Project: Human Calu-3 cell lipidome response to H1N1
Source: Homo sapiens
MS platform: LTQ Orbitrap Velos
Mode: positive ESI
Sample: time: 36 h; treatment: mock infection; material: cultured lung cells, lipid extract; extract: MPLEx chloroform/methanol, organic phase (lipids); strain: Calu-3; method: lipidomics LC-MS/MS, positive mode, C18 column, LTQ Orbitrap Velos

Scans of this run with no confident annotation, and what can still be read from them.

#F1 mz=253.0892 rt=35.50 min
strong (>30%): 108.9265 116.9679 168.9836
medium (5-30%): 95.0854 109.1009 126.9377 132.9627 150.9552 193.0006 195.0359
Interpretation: Small ions: 109.1009 C8H13+, 95.0854 C7H11+. No formula scored well. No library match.

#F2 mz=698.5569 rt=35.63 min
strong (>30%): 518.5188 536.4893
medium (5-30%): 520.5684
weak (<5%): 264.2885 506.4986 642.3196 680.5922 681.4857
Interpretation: Ion formula C40H76NO8+; adduct and structure open. This scan alone may not settle the call.

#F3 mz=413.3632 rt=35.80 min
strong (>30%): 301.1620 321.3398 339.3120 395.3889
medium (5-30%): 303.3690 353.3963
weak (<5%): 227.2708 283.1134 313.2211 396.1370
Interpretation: Tentative composition C25H49O4+. This scan alone may not settle the call.
